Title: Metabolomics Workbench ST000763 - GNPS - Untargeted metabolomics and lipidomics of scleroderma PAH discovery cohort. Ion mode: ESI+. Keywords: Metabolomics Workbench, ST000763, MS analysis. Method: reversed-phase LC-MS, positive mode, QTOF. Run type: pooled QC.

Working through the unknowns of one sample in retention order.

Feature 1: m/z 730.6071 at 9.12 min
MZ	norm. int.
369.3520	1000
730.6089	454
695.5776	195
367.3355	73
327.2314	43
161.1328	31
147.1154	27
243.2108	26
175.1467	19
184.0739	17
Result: Probably CE 22:6;O, C49H76O3, as [M+NH4]+.
Fragment ions: 327.2314 C22H31O2+; 367.3355 C27H43+; 369.3520 C27H45+; 695.5776 C49H75O2+ (loss of H2O + NH3); 730.6089 C49H80NO3+ precursor

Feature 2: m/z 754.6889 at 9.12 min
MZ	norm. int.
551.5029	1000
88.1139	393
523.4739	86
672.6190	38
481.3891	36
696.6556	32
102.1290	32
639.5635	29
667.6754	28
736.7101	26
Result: Ion formula probably C46H92NO6+.
Fragment ions: 523.4739 C33H63O4+; 551.5029 C35H67O4+

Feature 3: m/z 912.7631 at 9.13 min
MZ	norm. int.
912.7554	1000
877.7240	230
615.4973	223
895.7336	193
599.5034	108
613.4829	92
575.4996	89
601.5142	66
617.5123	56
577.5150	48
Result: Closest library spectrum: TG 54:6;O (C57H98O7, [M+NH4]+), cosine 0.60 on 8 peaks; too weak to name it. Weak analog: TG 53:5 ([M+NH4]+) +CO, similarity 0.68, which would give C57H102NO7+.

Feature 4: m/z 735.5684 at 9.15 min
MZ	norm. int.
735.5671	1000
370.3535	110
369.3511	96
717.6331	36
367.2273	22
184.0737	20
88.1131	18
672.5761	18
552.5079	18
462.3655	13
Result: Composition C49H76NaO3+; not identified further. This ion alone may not settle the call.

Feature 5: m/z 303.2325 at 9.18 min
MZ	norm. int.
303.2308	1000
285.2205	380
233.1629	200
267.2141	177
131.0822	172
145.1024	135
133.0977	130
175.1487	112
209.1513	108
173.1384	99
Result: Composition C20H31O2+; not identified further.

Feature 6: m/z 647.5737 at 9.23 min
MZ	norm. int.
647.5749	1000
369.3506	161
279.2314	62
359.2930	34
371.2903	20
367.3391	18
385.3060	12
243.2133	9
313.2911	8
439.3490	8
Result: A weak lead: CE 18:3, C45H74O2, [M+H]+.
Fragment ions: 279.2314 C18H31O2+; 313.2911 C23H37+; 359.2930 C24H39O2+; 367.3391 C27H43+; 369.3506 C27H45+; 647.5749 C45H75O2+ precursor

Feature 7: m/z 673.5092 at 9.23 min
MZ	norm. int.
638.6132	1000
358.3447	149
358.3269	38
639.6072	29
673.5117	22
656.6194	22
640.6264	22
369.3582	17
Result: Reads as inorganic or metal-containing ion.

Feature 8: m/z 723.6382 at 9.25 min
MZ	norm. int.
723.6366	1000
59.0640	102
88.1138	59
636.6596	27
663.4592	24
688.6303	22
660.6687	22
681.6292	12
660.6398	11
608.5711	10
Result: Ion formula probably C47H83N2O3+. This ion alone may not settle the call.

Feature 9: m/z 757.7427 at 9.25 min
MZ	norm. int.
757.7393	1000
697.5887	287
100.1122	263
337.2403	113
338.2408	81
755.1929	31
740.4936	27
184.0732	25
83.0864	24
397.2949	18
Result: Fragments with one fitting formula: 100.1122 C6H14N+, 83.0864 C6H11+.

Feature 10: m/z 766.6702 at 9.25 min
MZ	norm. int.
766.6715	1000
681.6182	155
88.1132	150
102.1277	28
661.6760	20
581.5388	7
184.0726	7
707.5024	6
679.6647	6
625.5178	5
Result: Fragments with one fitting formula: 102.1277 C6H16N+, 88.1132 C5H14N+.

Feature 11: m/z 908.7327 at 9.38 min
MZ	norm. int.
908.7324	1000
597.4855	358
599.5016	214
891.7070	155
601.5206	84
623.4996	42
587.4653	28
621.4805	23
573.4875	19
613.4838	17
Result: Ion C57H98NO7+, likely [M+NH4]+ of C57H94O7; structure open. Likely class: Glycerolipids.
Fragment ions: 573.4875 C37H65O4+; 587.4653 C37H63O5+; 597.4855 C39H65O4+; 599.5016 C39H67O4+; 601.5206 C39H69O4+; 613.4838 C39H65O5+; 891.7070 C57H95O7+ (loss of NH3); 908.7324 C57H98NO7+ precursor

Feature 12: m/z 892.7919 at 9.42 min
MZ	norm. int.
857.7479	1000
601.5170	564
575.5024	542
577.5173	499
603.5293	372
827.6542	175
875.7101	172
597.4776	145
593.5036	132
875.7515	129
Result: Composition C55H106NO7+; not identified further.

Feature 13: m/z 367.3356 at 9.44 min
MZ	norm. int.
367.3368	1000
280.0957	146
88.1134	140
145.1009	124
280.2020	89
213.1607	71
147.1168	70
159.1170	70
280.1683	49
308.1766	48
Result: Fragments with one fitting formula: 159.1170 C12H15+, 147.1168 C11H15+, 145.1009 C11H13+, 88.1134 C5H14N+.

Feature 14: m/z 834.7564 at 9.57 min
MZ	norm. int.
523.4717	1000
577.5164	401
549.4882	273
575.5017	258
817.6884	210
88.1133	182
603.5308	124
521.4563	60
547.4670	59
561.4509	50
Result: Ion formula probably C52H100NO6+.
Fragment ions: 521.4563 C33H61O4+; 523.4717 C33H63O4+; 549.4882 C35H65O4+; 575.5017 C37H67O4+; 577.5164 C37H69O4+

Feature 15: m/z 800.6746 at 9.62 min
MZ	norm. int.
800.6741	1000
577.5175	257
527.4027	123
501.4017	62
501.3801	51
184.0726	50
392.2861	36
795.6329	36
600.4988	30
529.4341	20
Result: Ion formula probably C50H90NO6+. A better scan would help confirm this.
Fragment ions: 184.0726 C9H12O4+•; 501.3801 C31H51NO4+•; 577.5175 C37H69O4+; 600.4988 C38H66NO4+; 800.6741 C50H90NO6+ precursor

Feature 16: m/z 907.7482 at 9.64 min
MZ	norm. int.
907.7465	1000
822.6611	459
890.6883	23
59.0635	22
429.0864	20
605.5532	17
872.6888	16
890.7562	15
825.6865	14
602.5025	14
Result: Ion formula probably C57H99N2O6+. This ion alone may not settle the call.
Fragment ions: 822.6611 C52H88NO6+ (loss of C5H11N); 907.7465 C57H99N2O6+ precursor

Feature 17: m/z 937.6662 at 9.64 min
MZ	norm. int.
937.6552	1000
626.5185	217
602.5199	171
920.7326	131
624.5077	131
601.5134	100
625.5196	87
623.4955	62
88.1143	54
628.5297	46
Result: Ion formula probably C59H94KO6+.
Fragment ions: 601.5134 C41H70K+; 602.5199 C41H71K+•; 623.4955 C43H68K+; 626.5185 C43H71K+•

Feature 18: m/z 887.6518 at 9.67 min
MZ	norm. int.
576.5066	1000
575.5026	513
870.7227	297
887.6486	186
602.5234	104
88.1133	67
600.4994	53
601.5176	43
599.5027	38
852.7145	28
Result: Ion formula probably C55H92KO6+.
Fragment ions: 575.5026 C37H67O4+; 576.5066 C39H69K+•; 601.5176 C39H69O4+; 602.5234 C41H71K+•; 887.6486 C55H92KO6+ precursor

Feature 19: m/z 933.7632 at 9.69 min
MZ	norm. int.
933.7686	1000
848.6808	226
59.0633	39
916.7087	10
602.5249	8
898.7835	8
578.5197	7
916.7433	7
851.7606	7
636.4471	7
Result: Ion formula probably C59H101N2O6+. This ion alone may not settle the call.
Fragment ions: 848.6808 C54H90NO6+ (loss of C5H11N); 933.7686 C59H101N2O6+ precursor

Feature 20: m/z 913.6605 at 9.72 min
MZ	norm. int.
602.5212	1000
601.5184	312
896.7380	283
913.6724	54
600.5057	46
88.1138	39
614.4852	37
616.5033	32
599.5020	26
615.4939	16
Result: Ion formula probably C57H94KO6+.
Fragment ions: 601.5184 C39H69O4+; 602.5212 C41H71K+•; 913.6724 C57H94KO6+ precursor

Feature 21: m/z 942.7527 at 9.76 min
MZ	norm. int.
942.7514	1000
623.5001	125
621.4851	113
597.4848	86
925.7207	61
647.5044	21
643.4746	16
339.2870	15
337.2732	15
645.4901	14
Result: Composition C61H100NO6+; not identified further. Likely class: Glycerolipids.
Fragment ions: 337.2732 C21H37O3+; 597.4848 C39H65O4+; 621.4851 C41H65O4+; 643.4746 C43H63O4+; 645.4901 C43H65O4+; 647.5044 C43H67O4+; 942.7514 C61H100NO6+ precursor

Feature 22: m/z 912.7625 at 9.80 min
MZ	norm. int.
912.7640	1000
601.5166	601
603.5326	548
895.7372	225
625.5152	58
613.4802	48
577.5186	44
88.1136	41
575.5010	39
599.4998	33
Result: Ion formula probably C57H102NO7+.
Fragment ions: 575.5010 C37H67O4+; 577.5186 C37H69O4+; 601.5166 C39H69O4+; 603.5326 C39H71O4+; 613.4802 C39H65O5+; 895.7372 C57H99O7+ (loss of NH3); 912.7640 C57H102NO7+ precursor

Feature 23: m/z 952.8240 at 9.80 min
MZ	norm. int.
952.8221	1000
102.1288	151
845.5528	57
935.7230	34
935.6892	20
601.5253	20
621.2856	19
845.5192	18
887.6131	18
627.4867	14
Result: Fragments with one fitting formula: 102.1288 C6H16N+.

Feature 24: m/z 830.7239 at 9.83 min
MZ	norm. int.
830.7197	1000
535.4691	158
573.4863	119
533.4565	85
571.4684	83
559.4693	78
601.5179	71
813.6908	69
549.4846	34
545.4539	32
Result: Composition C52H96NO6+; not identified further.
Fragment ions: 533.4565 C34H61O4+; 545.4539 C35H61O4+; 573.4863 C37H65O4+; 601.5179 C39H69O4+; 830.7197 C52H96NO6+ precursor

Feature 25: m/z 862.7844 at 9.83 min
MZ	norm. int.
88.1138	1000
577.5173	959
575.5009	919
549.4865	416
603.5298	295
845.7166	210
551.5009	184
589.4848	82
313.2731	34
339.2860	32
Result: Composition C54H104NO6+; not identified further. Likely class: Glycerolipids.
Fragment ions: 549.4865 C35H65O4+; 551.5009 C35H67O4+; 575.5009 C37H67O4+; 577.5173 C37H69O4+

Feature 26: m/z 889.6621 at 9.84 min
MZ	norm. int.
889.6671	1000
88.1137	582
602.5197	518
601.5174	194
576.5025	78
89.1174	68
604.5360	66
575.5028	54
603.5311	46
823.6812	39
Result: Ion formula probably C55H94KO6+. This ion alone may not settle the call.
Fragment ions: 575.5028 C37H67O4+; 576.5025 C39H69K+•; 601.5174 C39H69O4+; 602.5197 C41H71K+•; 603.5311 C41H72K+; 604.5360 C41H73K+•; 823.6812 C53H91O6+ (loss of C2H3K); 889.6671 C55H94KO6+ precursor

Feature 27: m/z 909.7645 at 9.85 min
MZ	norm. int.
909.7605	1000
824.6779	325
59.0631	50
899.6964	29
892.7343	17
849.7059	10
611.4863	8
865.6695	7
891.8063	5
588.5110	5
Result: Ion formula probably C57H101N2O6+. This ion alone may not settle the call.
Fragment ions: 824.6779 C52H90NO6+ (loss of C5H11N); 909.7605 C57H101N2O6+ precursor

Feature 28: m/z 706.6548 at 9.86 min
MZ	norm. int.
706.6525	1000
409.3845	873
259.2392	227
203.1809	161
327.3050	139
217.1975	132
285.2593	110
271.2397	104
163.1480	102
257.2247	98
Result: Ion C48H84NO2+, likely [M+NH4]+ of C48H80O2; structure open.
Fragment ions: 163.1480 C12H19+; 203.1809 C15H23+; 285.2593 C21H33+; 327.3050 C24H39+; 409.3845 C30H49+; 706.6525 C48H84NO2+ precursor
Candidates for C48H80O2 [M+NH4]+, with the chance of each: C=C(C)C1CCC2(C)CCC3(C)C(CCC4C5(C)CCC(OC(=O)CCCCCCCC=CCC=CCCCCC)C(C)(C)C5CCC43C)C12, p=30%; CCCCCC=CCC=CCCCCCCCC(=O)OC1CCC2(C)C3=C(CCC2C1(C)C)C1(C)CCC(C(C)CCC=C(C)C)C1(C)CC3, p=12%; CCCCCC=CCC=CCCCCCCCC(=O)OC1CCC23CC24CCC2(C)C(C(C)CCC=C(C)C)CCC2(C)C4CCC3C1(C)C, p=4%; something else, p=54%

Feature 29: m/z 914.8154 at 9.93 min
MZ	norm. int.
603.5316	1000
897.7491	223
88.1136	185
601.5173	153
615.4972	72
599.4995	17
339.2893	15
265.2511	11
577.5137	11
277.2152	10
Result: Ion formula probably C58H108NO6+. A better scan would help confirm this.

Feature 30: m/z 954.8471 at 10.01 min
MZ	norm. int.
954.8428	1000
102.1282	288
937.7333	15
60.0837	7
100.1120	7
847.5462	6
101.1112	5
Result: Ion formula probably C61H112NO6+.

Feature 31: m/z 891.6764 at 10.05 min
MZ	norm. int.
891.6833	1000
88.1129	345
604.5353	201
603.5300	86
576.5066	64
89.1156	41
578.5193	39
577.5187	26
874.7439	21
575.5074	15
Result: Ion formula probably C55H96KO6+. This ion alone may not settle the call.
Fragment ions: 575.5074 C37H67O4+; 576.5066 C39H69K+•; 577.5187 C37H69O4+; 578.5193 C39H71K+•; 603.5300 C41H72K+; 604.5353 C41H73K+•; 891.6833 C55H96KO6+ precursor

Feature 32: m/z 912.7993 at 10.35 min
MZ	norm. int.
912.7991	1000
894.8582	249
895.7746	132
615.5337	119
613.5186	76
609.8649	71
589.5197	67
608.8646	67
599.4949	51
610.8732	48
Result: Ion formula probably C58H106NO6+.

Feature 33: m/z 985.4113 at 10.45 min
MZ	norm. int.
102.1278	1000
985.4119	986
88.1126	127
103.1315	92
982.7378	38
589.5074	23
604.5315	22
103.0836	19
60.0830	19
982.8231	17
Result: Fragments with one fitting formula: 102.1278 C6H16N+, 88.1126 C5H14N+.

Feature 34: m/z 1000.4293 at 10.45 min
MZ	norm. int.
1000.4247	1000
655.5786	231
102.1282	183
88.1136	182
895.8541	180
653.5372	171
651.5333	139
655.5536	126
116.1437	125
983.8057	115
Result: Fragments with one fitting formula: 116.1437 C7H18N+, 102.1282 C6H16N+.
